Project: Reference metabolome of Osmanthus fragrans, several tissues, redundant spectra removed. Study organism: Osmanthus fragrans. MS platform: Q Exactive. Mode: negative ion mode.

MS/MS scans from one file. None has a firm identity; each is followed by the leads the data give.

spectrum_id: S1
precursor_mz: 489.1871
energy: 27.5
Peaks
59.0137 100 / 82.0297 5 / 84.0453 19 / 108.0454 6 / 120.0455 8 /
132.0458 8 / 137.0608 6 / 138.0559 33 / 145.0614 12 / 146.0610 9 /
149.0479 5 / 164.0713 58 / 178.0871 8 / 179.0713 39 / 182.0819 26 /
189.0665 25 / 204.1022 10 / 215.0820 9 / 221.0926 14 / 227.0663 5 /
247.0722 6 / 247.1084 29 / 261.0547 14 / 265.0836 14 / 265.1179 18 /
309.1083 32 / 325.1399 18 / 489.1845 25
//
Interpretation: Small ions: 108.0454 C6H6NO-, 84.0453 C4H6NO-, 82.0297 C4H4NO-, 59.0137 C2H3O2-.

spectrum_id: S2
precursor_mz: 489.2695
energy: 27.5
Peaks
59.0137 23 C2H3O2- / 71.0137 44 C3H3O2- / 73.0293 17 C3H5O2- / 83.0137 8 C4H3O2- / 85.0294 23 C4H5O2- /
89.0243 7 C3H5O3- / 99.0087 7 C4H3O3- / 101.0243 38 C4H5O3- / 113.0243 19 C5H5O3- / 161.0453 24 C6H9O5- /
357.2274 100 / 358.2308 8 / 489.2695 27 C24H41O10- (precursor)
//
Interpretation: Ion C24H41O10-, likely [M-H]- of C24H42O10; structure open. Estimated probability 0.95.

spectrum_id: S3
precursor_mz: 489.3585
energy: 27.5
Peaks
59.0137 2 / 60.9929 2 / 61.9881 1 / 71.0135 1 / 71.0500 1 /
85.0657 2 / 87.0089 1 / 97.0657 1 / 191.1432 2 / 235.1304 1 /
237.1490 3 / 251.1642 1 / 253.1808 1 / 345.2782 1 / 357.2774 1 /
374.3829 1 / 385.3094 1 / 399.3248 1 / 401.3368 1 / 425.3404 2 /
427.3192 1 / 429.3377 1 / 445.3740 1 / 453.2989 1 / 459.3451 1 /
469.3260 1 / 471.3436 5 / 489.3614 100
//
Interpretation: Ion formula C30H49O5-; adduct and structure open.

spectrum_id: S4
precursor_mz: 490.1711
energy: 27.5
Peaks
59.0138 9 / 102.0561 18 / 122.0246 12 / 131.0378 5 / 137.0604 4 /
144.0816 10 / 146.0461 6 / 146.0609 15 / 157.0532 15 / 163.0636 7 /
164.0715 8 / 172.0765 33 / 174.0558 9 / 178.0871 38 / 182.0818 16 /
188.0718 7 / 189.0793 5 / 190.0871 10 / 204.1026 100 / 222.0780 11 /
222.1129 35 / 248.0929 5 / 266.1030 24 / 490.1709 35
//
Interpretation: Small ions: 146.0461 C5H8NO4-, 122.0246 C6H4NO2-, 102.0561 C4H8NO2-, 59.0138 C2H3O2-.

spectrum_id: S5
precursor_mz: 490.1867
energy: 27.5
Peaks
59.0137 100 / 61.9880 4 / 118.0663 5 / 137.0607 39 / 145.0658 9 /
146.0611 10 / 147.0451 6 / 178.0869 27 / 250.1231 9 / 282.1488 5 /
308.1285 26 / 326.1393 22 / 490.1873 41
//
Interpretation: Small ions: 146.0611 C9H8NO-, 145.0658 C10H9O-, 118.0663 C8H8N-, 59.0137 C2H3O2-.

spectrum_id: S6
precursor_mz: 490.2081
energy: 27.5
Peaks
59.0137 100 C2H3O2- / 93.0345 4 C6H5O- / 111.0088 8 C5H3O3- / 111.0451 4 C6H7O2- / 138.0559 16 C7H8NO2- /
139.0033 4 / 153.0556 4 C8H9O3- / 174.0919 6 C11H12NO- / 180.1028 45 C10H14NO2- / 195.0660 80 C10H11O4- /
206.1183 22 C12H16NO2- / 250.1083 14 C13H16NO4- / 307.0815 7 / 308.0846 6 / 310.1652 4 /
490.2083 40 C25H32NO9- (precursor)
//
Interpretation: Ion formula probably C25H32NO9-. Estimated probability 0.59.

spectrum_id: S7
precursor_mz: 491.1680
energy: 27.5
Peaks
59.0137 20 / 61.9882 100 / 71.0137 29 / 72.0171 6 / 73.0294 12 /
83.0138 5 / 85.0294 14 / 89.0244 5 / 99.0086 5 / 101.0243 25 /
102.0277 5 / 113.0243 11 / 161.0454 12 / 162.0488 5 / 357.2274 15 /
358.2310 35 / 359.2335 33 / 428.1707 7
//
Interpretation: Small ions: 113.0243 C5H5O3-, 101.0243 C4H5O3-, 89.0244 C3H5O3-, 85.0294 C4H5O2-, 83.0138 C4H3O2-, 73.0294 C3H5O2-, 71.0137 C3H3O2-, 59.0137 C2H3O2-.

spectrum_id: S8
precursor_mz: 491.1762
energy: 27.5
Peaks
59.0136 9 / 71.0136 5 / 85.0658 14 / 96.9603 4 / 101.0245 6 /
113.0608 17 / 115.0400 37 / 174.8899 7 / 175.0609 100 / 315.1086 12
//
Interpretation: Small ions: 115.0400 C5H7O3-, 113.0608 C6H9O2-, 101.0245 C4H5O3-, 85.0658 C5H9O-, 59.0136 C2H3O2-.

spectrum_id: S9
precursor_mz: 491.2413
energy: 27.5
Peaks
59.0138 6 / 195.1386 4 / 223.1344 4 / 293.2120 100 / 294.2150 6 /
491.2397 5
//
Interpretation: Small ions: 59.0138 C2H3O2-.

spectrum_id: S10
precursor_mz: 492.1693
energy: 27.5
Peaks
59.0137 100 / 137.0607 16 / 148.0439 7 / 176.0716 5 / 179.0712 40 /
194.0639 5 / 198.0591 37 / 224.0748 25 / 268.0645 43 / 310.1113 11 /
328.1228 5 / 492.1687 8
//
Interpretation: Small ions: 59.0137 C2H3O2-.

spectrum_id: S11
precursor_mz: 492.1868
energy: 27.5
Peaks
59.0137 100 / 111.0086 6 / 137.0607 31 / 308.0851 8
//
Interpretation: Small ions: 111.0086 C5H3O3-, 59.0137 C2H3O2-.

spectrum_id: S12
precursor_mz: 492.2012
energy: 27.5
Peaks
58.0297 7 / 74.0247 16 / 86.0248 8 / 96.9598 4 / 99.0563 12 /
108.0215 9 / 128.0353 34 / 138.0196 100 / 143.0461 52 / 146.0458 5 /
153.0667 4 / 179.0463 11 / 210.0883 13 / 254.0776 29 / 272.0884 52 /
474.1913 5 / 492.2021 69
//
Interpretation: Small ions: 143.0461 C5H7N2O3-, 138.0196 C6H4NO3-, 128.0353 C5H6NO3-, 99.0563 C4H7N2O-, 86.0248 C3H4NO2-, 74.0247 C2H4NO2-, 58.0297 C2H4NO-.

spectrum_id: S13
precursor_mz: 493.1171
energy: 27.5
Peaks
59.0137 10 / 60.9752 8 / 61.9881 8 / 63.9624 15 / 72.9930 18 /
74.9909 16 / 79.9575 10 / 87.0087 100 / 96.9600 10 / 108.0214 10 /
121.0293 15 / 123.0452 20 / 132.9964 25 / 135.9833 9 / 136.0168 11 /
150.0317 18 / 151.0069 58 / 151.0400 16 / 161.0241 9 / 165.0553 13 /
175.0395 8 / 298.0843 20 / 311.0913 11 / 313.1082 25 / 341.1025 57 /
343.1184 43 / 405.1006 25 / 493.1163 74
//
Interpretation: Small ions: 151.0400 C8H7O3-, 150.0317 C6H4N3O2-, 123.0452 C7H7O2-, 87.0087 C3H3O3-, 72.9930 C2HO3-, 59.0137 C2H3O2-.

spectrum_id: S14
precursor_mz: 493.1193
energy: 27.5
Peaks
59.0137 11 C2H3O2- / 60.9930 17 CHO3- / 71.0138 7 C3H3O2- / 88.9880 100 C2HO4- / 89.0244 21 C3H5O3- /
101.0244 4 C4H5O3- / 108.0214 5 / 138.0196 38 / 139.0230 16 / 297.0612 4 /
433.2455 6
//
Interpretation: Ion C19H25O15-, likely [M-H]- of C19H26O15; structure open. Estimated probability 0.74.

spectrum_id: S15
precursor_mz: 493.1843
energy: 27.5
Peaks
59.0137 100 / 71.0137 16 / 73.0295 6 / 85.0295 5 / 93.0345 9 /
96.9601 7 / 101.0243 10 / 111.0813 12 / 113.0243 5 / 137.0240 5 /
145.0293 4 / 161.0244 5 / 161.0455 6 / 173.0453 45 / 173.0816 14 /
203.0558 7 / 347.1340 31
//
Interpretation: Small ions: 113.0243 C5H5O3-, 111.0813 C7H11O-, 101.0243 C4H5O3-, 93.0345 C6H5O-, 73.0295 C3H5O2-, 71.0137 C3H3O2-, 59.0137 C2H3O2-.

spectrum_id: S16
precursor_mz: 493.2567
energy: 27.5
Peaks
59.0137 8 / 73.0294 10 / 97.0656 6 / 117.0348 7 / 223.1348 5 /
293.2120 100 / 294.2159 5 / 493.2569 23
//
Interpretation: Small ions: 73.0294 C3H5O2-, 59.0137 C2H3O2-. Tentative formulas, best first: C25H37N2O8-, score 0.20.

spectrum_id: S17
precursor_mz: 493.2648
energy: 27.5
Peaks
59.0137 100 C2H3O2- / 61.9882 9 / 71.0137 54 C3H3O2- / 73.0295 7 C3H5O2- / 85.0293 13 C4H5O2- /
87.0087 13 C3H3O3- / 89.0243 64 C3H5O3- / 101.0244 33 C4H5O3- / 113.0244 25 C5H5O3- / 119.0349 29 C4H7O4- /
123.0451 14 C7H7O2- / 135.0451 24 C8H7O2- / 143.0352 7 C6H7O4- / 151.0762 31 C9H11O2- / 153.0919 8 C9H13O2- /
161.0241 11 C9H5O3- / 161.0452 11 C6H9O5- / 177.0553 9 C10H9O3- / 179.0560 21 C6H11O6- / 183.1023 11 C10H15O3- /
195.0659 17 C10H11O4- / 197.0815 10 C10H13O4- / 283.0609 10 / 297.0988 8 / 309.0821 40 /
313.1075 10 / 315.1082 22 / 433.2434 24
//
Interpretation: Ion C23H41O11-, likely [M+CH3COO]- of C21H38O9; structure open. Estimated probability 0.81.

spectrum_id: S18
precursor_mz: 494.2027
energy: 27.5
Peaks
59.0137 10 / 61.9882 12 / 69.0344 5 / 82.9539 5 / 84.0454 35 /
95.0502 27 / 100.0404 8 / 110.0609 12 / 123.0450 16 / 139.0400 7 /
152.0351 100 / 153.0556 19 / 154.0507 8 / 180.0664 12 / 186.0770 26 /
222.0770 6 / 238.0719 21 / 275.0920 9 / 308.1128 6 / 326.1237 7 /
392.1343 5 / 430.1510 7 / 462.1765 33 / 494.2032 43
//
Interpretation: Neutral losses: CH4O to 462.1765. Small ions: 139.0400 C7H7O3-, 110.0609 C6H8NO-, 100.0404 C4H6NO2-, 95.0502 C6H7O-, 84.0454 C4H6NO-, 59.0137 C2H3O2-.

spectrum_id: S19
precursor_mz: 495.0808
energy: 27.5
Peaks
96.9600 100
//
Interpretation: Tentative formulas, best first: C23H19N4O5S2-, score 0.27.
